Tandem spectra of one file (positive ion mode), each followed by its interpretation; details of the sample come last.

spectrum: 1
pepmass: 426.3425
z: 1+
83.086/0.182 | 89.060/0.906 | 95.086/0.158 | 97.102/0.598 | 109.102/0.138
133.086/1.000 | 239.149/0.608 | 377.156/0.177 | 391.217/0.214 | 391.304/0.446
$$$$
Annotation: Tentative composition C21H48NO7+. This spectrum alone may not be enough to confirm it. (p = 0.68). Retention 8.5 min.
Chance of each structure for C21H44O7 [M+NH4]+: 0.14 CCCCCCCCCOCCOCCOCCOCCOCCOCCO; 0.86 none of these
Assigned peaks: 239.149 C10H23O6+; 133.086 C6H13O3+; 109.102 C8H13+; 97.102 C7H13+; 95.086 C7H11+; 89.060 C4H9O2+; 83.086 C6H11+

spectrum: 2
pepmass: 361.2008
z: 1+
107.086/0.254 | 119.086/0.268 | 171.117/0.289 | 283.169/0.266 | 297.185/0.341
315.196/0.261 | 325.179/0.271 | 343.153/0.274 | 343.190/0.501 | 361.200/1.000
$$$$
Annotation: The ion is C21H29O5+. (p = 1.00). Retention 8.7 min.
Assigned peaks: 361.200 C21H29O5+ precursor; 315.196 C20H27O3+ loss of CH2O2; 297.185 C20H25O2+ loss of CH2O2 + H2O; 171.117 C13H15+; 119.086 C9H11+; 107.086 C8H11+

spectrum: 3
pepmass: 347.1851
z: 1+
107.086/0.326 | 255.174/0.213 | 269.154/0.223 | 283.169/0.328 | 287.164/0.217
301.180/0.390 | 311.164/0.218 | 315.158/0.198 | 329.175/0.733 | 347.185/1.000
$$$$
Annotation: The ion is C20H27O5+. (p = 0.99). Retention 8.7 min.
Assigned peaks: 347.185 C20H27O5+ precursor; 301.180 C19H25O3+ loss of CH2O2; 287.164 C18H23O3+ loss of C2H4O2; 283.169 C19H23O2+ loss of CH2O2 + H2O; 269.154 C18H21O2+ loss of C2H6O3; 255.174 C18H23O+ loss of C2H4O4; 107.086 C8H11+

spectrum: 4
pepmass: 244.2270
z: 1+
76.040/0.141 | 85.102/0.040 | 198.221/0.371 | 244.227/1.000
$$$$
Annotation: Tentatively 2-(dodecylamino)acetic acid, CCCCCCCCCCCCNCC(=O)O or a related isomer (C14H29NO2, [M+H]+). Likely class: Carboxylic acids and derivatives. (p = 0.63). Retention 8.8 min.
Chance of each structure for C14H29NO2 [M+H]+: 0.63 2-(dodecylamino)acetic acid, CCCCCCCCCCCCNCC(=O)O; 0.37 none of these
Assigned peaks: 244.227 C14H30NO2+ precursor; 198.221 C13H28N+ loss of CH2O2; 85.102 C6H13+; 76.040 C2H6NO2+

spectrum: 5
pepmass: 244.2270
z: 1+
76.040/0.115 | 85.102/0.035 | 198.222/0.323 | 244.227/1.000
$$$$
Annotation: Tentatively 2-(dodecylamino)acetic acid, CCCCCCCCCCCCNCC(=O)O or a related isomer (C14H29NO2, [M+H]+). Likely class: Carboxylic acids and derivatives. (p = 0.63). Retention 8.9 min.
Chance of each structure for C14H29NO2 [M+H]+: 0.63 2-(dodecylamino)acetic acid, CCCCCCCCCCCCNCC(=O)O; 0.37 none of these
Assigned peaks: 244.227 C14H30NO2+ precursor; 198.222 C13H28N+ loss of CH2O2; 85.102 C6H13+; 76.040 C2H6NO2+

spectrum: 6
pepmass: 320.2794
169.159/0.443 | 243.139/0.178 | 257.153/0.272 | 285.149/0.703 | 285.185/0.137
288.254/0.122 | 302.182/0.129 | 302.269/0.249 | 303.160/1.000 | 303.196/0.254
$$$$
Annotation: The ion is C17H38NO4+. A better scan would help confirm this. Much of the strong signal is not assigned to this ion. Retention 8.9 min.

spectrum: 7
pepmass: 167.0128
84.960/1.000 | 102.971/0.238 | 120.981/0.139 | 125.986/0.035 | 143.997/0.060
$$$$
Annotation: Reads as inorganic or metal-containing ion. (p = 0.80). Retention 8.9 min.

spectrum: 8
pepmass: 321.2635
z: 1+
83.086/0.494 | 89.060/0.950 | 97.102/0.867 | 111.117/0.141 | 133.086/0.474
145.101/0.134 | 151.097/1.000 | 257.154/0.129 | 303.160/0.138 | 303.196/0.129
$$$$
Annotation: Tentatively 2-[2-[2-(2-nonoxyethoxy)ethoxy]ethoxy]ethanol, CCCCCCCCCOCCOCCOCCOCCO or a related isomer (C17H36O5, [M+H]+). (p = 0.51). Retention 8.9 min.
Assigned peaks: 151.097 C6H15O4+; 145.101 C11H13+; 111.117 C8H15+; 97.102 C7H13+; 83.086 C6H11+

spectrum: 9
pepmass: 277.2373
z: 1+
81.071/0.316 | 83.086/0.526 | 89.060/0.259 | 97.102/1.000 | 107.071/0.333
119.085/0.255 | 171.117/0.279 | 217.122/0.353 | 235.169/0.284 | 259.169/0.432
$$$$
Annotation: C15H33O4+; most likely C15H32O4 as [M+H]+. No structure assigned. Retention 8.9 min.

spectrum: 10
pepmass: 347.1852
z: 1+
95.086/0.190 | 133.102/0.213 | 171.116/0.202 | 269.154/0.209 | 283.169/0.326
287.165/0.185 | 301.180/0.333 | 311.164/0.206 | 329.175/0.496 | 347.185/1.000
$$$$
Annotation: The ion is C20H27O5+. (p = 1.00). Retention 8.9 min.
Assigned peaks: 347.185 C20H27O5+ precursor; 311.164 C20H23O3+ loss of 2 H2O; 287.165 C18H23O3+ loss of C2H4O2; 283.169 C19H23O2+ loss of CH2O2 + H2O; 269.154 C18H21O2+ loss of C2H6O3; 171.116 C13H15+; 133.102 C10H13+; 95.086 C7H11+

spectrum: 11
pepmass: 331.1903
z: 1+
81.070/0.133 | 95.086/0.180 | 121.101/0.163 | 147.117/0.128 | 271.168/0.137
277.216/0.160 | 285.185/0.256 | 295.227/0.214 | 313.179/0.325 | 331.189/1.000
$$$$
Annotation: The ion is C20H27O4+. (p = 0.99). Retention 9.0 min.
Assigned peaks: 331.189 C20H27O4+ precursor; 147.117 C11H15+; 121.101 C9H13+; 95.086 C7H11+; 81.070 C6H9+

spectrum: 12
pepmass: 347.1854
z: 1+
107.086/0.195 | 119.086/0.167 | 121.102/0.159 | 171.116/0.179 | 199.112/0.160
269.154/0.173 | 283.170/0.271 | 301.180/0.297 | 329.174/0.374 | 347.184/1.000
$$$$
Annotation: The ion is C20H27O5+. (p = 1.00). Retention 9.1 min.
Assigned peaks: 347.184 C20H27O5+ precursor; 283.170 C19H23O2+ loss of CH2O2 + H2O; 269.154 C18H21O2+ loss of C2H6O3; 199.112 C14H15O+; 121.102 C9H13+; 119.086 C9H11+; 107.086 C8H11+

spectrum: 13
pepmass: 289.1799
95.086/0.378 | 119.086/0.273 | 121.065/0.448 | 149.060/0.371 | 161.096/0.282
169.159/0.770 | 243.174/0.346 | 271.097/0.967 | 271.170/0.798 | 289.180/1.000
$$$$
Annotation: The ion is C18H25O3+. (p = 0.98). Retention 9.1 min.
Assigned peaks: 289.180 C18H25O3+ precursor; 271.170 C18H23O2+ loss of H2O; 243.174 C17H23O+ loss of CH2O2; 169.159 C11H21O+; 161.096 C11H13O+; 149.060 C9H9O2+; 121.065 C8H9O+; 119.086 C9H11+; 95.086 C7H11+

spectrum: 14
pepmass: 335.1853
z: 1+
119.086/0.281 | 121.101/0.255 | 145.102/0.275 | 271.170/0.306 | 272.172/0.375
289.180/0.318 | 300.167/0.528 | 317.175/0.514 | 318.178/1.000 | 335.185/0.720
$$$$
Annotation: The ion is C19H27O5+. (p = 1.00). Retention 9.1 min.
Assigned peaks: 335.185 C19H27O5+ precursor; 317.175 C19H25O4+ loss of H2O; 289.180 C18H25O3+ loss of CH2O2; 271.170 C18H23O2+ loss of CH2O2 + H2O; 145.102 C11H13+; 121.101 C9H13+; 119.086 C9H11+

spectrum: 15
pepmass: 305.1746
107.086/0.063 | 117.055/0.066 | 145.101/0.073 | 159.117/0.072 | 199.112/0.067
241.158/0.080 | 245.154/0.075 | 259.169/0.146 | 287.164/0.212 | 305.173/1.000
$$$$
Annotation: Losses from the precursor: CH2O2 to 259.169, C2H4O2 to 245.154, CH2O2 + H2O to 241.158, C6H10O4 to 159.117. Low-mass fragments fit 117.055 C5H9O3+, 107.086 C8H11+. Retention 9.1 min.

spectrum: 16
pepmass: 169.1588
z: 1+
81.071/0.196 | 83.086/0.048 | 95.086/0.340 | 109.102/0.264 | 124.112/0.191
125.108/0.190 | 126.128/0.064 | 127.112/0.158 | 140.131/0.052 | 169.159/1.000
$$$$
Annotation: C11H21O+; most likely C11H20O as [M+H]+. No structure assigned. (p = 0.89). Retention 9.1 min.
Assigned peaks: 169.159 C11H21O+ precursor; 127.112 C8H15O+ loss of C3H6; 109.102 C8H13+ loss of C3H8O; 95.086 C7H11+ loss of C4H10O; 83.086 C6H11+ loss of C5H10O; 81.071 C6H9+ loss of C5H12O

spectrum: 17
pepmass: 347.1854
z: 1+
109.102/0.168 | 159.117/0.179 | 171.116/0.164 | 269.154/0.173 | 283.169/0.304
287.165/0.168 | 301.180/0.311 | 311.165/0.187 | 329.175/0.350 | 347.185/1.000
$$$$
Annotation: The ion is C20H27O5+. (p = 1.00). Retention 9.2 min.
Assigned peaks: 347.185 C20H27O5+ precursor; 311.165 C20H23O3+ loss of 2 H2O; 287.165 C18H23O3+ loss of C2H4O2; 283.169 C19H23O2+ loss of CH2O2 + H2O; 269.154 C18H21O2+ loss of C2H6O3; 159.117 C12H15+; 109.102 C8H13+

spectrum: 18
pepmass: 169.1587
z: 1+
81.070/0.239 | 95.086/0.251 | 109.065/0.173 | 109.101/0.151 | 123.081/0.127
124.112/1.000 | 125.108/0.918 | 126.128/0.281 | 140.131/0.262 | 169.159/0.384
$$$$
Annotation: C11H21O+; most likely C11H20O as [M+H]+. No structure assigned. Much of the strong signal is not assigned to this ion. Retention 9.2 min.

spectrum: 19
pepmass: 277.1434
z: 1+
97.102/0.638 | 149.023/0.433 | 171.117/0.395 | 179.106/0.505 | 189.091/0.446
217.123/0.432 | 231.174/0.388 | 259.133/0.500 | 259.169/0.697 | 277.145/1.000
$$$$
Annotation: The ion is C16H21O4+. (p = 0.99). Retention 9.3 min.
Assigned peaks: 277.145 C16H21O4+ precursor; 259.133 C16H19O3+ loss of H2O; 217.123 C14H17O2+ loss of C2H4O2; 189.091 C12H13O2+ loss of C4H8O2; 171.117 C13H15+; 149.023 C8H5O3+; 97.102 C7H13+

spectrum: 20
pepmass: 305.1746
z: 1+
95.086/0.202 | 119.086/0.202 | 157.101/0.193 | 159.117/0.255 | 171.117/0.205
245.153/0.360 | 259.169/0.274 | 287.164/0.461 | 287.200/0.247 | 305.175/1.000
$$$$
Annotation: The ion is C18H25O4+. (p = 1.00). Retention 9.4 min.
Assigned peaks: 305.175 C18H25O4+ precursor; 259.169 C17H23O2+ loss of CH2O2; 171.117 C13H15+; 159.117 C12H15+; 157.101 C12H13+; 119.086 C9H11+; 95.086 C7H11+

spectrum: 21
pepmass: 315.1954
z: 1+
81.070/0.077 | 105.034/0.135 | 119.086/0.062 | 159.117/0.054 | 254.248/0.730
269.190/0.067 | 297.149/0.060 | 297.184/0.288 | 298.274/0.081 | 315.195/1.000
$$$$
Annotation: The ion is C20H27O3+. Retention 9.4 min.

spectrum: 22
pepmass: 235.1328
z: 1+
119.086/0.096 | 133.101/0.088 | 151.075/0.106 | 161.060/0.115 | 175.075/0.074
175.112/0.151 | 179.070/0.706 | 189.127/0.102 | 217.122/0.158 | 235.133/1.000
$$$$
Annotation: C14H19O3+; most likely C14H18O3 as [M+H]+. No structure assigned. (p = 0.74). Retention 9.5 min.
Assigned peaks: 235.133 C14H19O3+ precursor; 217.122 C14H17O2+ loss of H2O; 189.127 C13H17O+ loss of CH2O2; 179.070 C10H11O3+ loss of C4H8; 175.112 C12H15O+ loss of C2H4O2; 161.060 C10H9O2+ loss of C4H10O; 151.075 C9H11O2+ loss of C5H8O; 133.101 C10H13+; 119.086 C9H11+

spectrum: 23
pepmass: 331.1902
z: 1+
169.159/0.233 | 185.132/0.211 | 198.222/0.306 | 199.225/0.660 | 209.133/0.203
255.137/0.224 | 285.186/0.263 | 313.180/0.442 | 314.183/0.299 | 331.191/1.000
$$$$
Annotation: The ion is C20H27O4+. (p = 0.99). Retention 9.5 min.
Assigned peaks: 331.191 C20H27O4+ precursor; 285.186 C19H25O2+ loss of CH2O2; 209.133 C16H17+; 185.132 C14H17+; 169.159 C11H21O+

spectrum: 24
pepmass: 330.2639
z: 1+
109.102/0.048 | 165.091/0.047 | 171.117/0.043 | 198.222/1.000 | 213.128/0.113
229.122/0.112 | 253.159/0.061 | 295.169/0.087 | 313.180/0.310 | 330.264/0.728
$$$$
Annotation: C18H36NO4+; most likely C18H35NO4 as [M+H]+. No structure assigned. (p = 0.70). Retention 9.5 min.
Assigned peaks: 330.264 C18H36NO4+ precursor; 198.222 C13H28N+; 171.117 C13H15+; 165.091 C10H13O2+; 109.102 C8H13+

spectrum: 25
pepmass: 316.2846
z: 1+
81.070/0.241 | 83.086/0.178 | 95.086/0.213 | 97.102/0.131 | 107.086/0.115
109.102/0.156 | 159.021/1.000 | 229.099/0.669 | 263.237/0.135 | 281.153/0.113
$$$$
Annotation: C18H38NO3+; most likely C18H34O3 as [M+NH4]+. No structure assigned. Retention 9.5 min.

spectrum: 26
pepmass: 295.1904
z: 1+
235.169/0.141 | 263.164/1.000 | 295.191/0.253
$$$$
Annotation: C17H27O4+; most likely C17H26O4 as [M+H]+. No structure assigned. (p = 0.88). Retention 9.8 min.
Chance of each structure for C17H26O4 [M+H]+: 0.09 COC(=O)C1CC2=C(CC(C)(C)CC2=O)OC1CC(C)C; 0.07 CCCCC1OC2=C(CC1C(=O)OC)C(=O)CC(C)(C)C2; 0.06 COC(=O)CCC1(CC=C(C)C)C(=O)CC(C)(C)CC1=O; 0.05 methyl 8-(3,4-dimethoxyphenyl)octanoate, COC(=O)CCCCCCCc1ccc(OC)c(OC)c1; 0.73 none of these
Assigned peaks: 295.191 C17H27O4+ precursor; 263.164 C16H23O3+ loss of CH4O; 235.169 C15H23O2+ loss of C2H4O2

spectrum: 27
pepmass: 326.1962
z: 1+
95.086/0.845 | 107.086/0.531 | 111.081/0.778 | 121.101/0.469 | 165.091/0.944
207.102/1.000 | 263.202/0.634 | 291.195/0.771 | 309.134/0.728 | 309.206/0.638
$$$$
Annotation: Tentative composition C17H28NO5+. (p = 0.81). Retention 9.8 min.
Assigned peaks: 207.102 C12H15O3+; 165.091 C10H13O2+; 121.101 C9H13+; 111.081 C7H11O+; 107.086 C8H11+; 95.086 C7H11+

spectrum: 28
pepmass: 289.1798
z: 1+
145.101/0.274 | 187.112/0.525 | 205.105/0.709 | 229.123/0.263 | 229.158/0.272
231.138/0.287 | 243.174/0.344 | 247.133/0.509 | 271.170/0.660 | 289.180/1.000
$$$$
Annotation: The ion is C18H25O3+. (p = 0.97). Retention 9.9 min.
Chance of each structure for C18H24O3 [M+H]+: 0.19 CC(=O)C=CC=C(C)C=CC1=C(C)C(=O)C(O)CC1(C)C; 0.06 Hynapene B, CC1=C(C=CC=CC(=O)O)C2C(C)CC(C)CC2CC1=O; 0.75 none of these
Assigned peaks: 289.180 C18H25O3+ precursor; 271.170 C18H23O2+ loss of H2O; 247.133 C15H19O3+ loss of C3H6; 243.174 C17H23O+ loss of CH2O2; 231.138 C15H19O2+ loss of C3H6O; 229.123 C15H17O2+ loss of C3H8O; 187.112 C13H15O+; 145.101 C11H13+

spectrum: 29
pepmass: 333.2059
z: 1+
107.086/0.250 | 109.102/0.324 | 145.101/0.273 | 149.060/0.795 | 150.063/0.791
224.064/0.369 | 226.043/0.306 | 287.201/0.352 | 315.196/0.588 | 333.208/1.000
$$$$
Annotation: C20H29O4+; most likely C20H28O4 as [M+H]+. No structure assigned. (p = 0.83). Retention 9.9 min.
Assigned peaks: 333.208 C20H29O4+ precursor; 315.196 C20H27O3+ loss of H2O; 287.201 C19H27O2+ loss of CH2O2; 149.060 C9H9O2+; 145.101 C11H13+; 109.102 C8H13+; 107.086 C8H11+

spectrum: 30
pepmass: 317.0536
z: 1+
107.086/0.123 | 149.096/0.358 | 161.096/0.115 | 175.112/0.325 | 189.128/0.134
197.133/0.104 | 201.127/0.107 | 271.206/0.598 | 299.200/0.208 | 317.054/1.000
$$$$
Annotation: Low-mass fragments fit 107.086 C8H11+. Retention 10.2 min.

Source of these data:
Source given for the study: environmental samples
MS platform: Q Exactive
Preparation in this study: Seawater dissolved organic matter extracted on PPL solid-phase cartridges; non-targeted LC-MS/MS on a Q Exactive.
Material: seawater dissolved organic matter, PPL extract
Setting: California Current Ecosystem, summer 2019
Extract: PPL solid-phase extraction
Data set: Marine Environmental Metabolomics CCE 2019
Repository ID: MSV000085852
